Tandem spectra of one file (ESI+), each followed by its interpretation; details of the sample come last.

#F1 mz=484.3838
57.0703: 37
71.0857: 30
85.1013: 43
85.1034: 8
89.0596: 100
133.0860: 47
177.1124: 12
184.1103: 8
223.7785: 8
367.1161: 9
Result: [M+NH4]+ of C24H50O8; a weak lead is CCCCCCCCCCOCCOCCOCCOCCOCCOCCOCCO or something close to it. Likely class: Organooxygen compounds. Retention 309 s.
Peak formulas, by exact mass: 57.0703: C4H9+; 71.0857: C5H11+; 85.1013: C6H13+; 89.0596: C4H9O2+; 133.0860: C6H13O3+; 177.1124: C8H17O4+
Ranked candidates for C24H50O8 [M+NH4]+: CCCCCCCCCCOCCOCCOCCOCCOCCOCCOCCO 0.68; none of these 0.32

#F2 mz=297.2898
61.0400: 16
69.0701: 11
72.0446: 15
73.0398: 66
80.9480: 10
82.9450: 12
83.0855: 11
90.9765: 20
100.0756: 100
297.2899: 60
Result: [M+H]+ of C18H36N2O; a weak lead is [(Z)-heptadec-8-enyl]urea, CCCCCCCCC=CCCCCCCCNC(N)=O or something close to it. Retention 310 s.
Peak formulas, by exact mass: 69.0701: C5H9+; 72.0446: C3H6NO+; 73.0398: C2H5N2O+; 83.0855: C6H11+; 100.0756: C5H10NO+; 297.2899: C18H37N2O+ precursor
Ranked candidates for C18H36N2O [M+H]+: [(Z)-heptadec-8-enyl]urea, CCCCCCCCC=CCCCCCCCNC(N)=O 0.58; none of these 0.42

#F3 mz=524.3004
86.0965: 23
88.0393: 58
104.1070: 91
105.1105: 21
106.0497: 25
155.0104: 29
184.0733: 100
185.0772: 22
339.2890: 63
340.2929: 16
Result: Probably LPS 18:1, C24H46NO9P, as [M+H]+. Retention 325 s.
Peak formulas, by exact mass: 86.0965: C5H12N+; 88.0393: C3H6NO2+; 104.1070: C5H14NO+; 106.0497: C3H8NO3+; 155.0104: C3H8O5P+; 184.0733: C5H15NO4P+; 339.2890: C21H39O3+

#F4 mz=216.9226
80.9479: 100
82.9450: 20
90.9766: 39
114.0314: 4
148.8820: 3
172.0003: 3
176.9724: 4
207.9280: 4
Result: Probably not a sample metabolite as such: salt cluster ion, C2O2ClF3Na3+. Retention 337 s.

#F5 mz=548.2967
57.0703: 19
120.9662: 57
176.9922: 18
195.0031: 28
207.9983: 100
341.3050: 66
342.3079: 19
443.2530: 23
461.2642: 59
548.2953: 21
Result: Tentatively the lipid LPS 18:0 (C24H48NO9P, [M+Na]+). Retention 351 s.
Peak formulas, by exact mass: 57.0703: C4H9+; 176.9922: C3H7NaO5P+; 195.0031: C3H9NaO6P+; 207.9983: C3H8NNaO6P+; 341.3050: C21H41O3+; 443.2530: C21H41NaO6P+; 461.2642: C21H43NaO7P+ (C3H5NO2 lost); 548.2953: C24H48NNaO9P+ precursor

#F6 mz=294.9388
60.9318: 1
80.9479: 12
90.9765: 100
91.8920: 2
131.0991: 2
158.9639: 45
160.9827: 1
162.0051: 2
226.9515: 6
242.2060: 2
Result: Reads as inorganic or metal-containing ion. Retention 368 s.

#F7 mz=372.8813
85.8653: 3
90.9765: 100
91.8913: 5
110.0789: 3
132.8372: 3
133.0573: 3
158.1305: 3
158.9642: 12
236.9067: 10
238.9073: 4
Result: Reads as inorganic or metal-containing ion. Retention 372 s.

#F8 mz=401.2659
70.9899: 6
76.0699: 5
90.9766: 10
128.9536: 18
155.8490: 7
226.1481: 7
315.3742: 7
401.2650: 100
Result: Ion formula C23H38NaO4+; adduct and structure open. Another ion of the same compound would help confirm this. Retention 374 s.

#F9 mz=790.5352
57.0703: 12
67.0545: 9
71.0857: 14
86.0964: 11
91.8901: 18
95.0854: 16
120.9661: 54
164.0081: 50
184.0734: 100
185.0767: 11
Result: Best ion formula, uncertain: C43H78NNaO8P+. Likely class: Glycerophospholipids. Retention 397 s.
Peak formulas, by exact mass: 57.0703: C4H9+; 67.0545: C5H7+; 71.0857: C5H11+; 86.0964: C5H12N+; 95.0854: C7H11+; 164.0081: C2H8NNaO4P+

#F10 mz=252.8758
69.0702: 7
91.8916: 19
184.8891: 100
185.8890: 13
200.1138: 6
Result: Reads as inorganic or metal-containing ion. Retention 401 s.

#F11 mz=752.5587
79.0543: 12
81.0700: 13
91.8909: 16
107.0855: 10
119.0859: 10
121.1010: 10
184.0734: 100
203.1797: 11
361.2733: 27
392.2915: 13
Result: Best ion formula, uncertain: C43H79NO7P+. Likely class: Glycerophospholipids. Retention 401 s.
Peak formulas, by exact mass: 79.0543: C6H7+; 81.0700: C6H9+; 107.0855: C8H11+; 119.0859: C9H11+; 121.1010: C9H13+; 184.0734: C5H15NO4P+; 203.1797: C15H23+; 361.2733: C23H37O3+; 392.2915: C20H43NO4P+

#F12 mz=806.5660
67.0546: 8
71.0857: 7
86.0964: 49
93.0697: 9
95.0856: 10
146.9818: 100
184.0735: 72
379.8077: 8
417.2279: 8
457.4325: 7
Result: Best ion formula, uncertain: C44H82NNaO8P+. Retention 428 s.
Peak formulas, by exact mass: 67.0546: C5H7+; 71.0857: C5H11+; 86.0964: C5H12N+; 93.0697: C7H9+; 95.0856: C7H11+; 146.9818: C2H5NaO4P+

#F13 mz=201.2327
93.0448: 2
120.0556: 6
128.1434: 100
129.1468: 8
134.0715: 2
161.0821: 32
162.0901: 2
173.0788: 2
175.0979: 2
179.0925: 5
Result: Ion C12H29N2+, likely [M+H]+ of C12H28N2; structure open. This scan alone may not settle the call. Retention 438 s.
Peak formulas, by exact mass: 128.1434: C8H18N+ (C4H11N lost)
Ranked candidates for C12H28N2 [M+H]+: N,N,N',N'-tetraethylbutane-1,4-diamine, CCN(CC)CCCCN(CC)CC 0.23; none of these 0.77

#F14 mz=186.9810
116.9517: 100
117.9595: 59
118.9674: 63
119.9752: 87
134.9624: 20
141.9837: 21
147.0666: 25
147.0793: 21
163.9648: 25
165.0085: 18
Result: Reads as inorganic or metal-containing ion. Retention 441 s.

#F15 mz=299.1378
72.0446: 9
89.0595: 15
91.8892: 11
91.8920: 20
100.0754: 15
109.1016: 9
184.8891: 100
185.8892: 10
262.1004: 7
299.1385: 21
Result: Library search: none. No formula scored well. Small ions: 109.1016 C8H13+, 100.0754 C5H10NO+, 89.0595 C4H9O2+, 72.0446 C3H6NO+. Retention 442 s.

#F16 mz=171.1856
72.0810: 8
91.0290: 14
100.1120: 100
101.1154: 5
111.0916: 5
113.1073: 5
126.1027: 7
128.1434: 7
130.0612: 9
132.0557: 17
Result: Ion C10H23N2+, likely [M+H]+ of C10H22N2; structure open. Retention 460 s.
Peak formulas, by exact mass: 72.0810: C4H10N+ (C6H13N lost); 100.1120: C6H14N+ (C4H9N lost); 113.1073: C6H13N2+ (C4H10 lost); 128.1434: C8H18N+ (C2H5N lost)

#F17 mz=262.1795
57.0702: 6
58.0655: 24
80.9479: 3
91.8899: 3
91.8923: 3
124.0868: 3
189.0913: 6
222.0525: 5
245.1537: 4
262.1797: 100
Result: Ion formula C16H24NO2+; adduct and structure open. This scan alone may not settle the call. Retention 494 s.
Peak formulas, by exact mass: 57.0702: C4H9+; 58.0655: C3H8N+; 189.0913: C12H13O2+ (C4H11N lost); 245.1537: C16H21O2+ (NH3 lost); 262.1797: C16H24NO2+ precursor
Ranked candidates for C16H25NO3 [M+H-H2O]+: Axomadol, COc1cccc(C2(O)CC(O)CCC2CN(C)C)c1 0.23; none of these 0.77

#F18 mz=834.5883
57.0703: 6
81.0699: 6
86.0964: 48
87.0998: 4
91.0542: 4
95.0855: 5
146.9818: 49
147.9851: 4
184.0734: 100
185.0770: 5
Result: Best ion formula, uncertain: C46H84NNaO8P+. What was isolated is the M+2 isotope of that ion. Retention 497 s.

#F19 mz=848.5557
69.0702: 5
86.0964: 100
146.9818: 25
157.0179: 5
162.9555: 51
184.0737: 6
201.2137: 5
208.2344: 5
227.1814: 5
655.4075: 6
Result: Tentatively the lipid PC 38:4 (C46H84NO8P, [M+K]+). Another ion of the same compound would help confirm this. Retention 498 s.
Peak formulas, by exact mass: 69.0702: C5H9+; 86.0964: C5H12N+; 162.9555: C2H5KO4P+

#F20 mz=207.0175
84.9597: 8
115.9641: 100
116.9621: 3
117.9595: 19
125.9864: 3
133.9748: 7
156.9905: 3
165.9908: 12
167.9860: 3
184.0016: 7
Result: Reads as inorganic or metal-containing ion. Retention 499 s.

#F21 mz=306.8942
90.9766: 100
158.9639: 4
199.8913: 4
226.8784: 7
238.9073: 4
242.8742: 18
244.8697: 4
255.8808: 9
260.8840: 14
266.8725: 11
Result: Reads as inorganic or metal-containing ion. Retention 500 s.

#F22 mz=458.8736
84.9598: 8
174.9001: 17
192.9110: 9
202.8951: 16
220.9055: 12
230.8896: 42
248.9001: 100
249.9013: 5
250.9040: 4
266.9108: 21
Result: Reads as inorganic or metal-containing ion. Retention 508 s.

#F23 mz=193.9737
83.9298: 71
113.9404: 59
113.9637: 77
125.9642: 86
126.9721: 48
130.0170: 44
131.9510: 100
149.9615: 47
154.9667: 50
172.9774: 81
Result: Reads as inorganic or metal-containing ion. Retention 511 s.

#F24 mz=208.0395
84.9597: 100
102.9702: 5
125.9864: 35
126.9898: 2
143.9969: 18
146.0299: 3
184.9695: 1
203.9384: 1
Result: Reads as inorganic or metal-containing ion. Retention 521 s.

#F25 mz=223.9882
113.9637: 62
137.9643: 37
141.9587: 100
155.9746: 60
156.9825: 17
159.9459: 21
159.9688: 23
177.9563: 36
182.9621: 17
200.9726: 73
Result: Reads as inorganic or metal-containing ion. Retention 600 s.

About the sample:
Organism: Mus sp.
Mass spectrometer: Q Exactive
Material: small intestine lumen contents
Study: Mice GI lumen contents
Keywords: Metabolomics, Mice, Mice GI contents
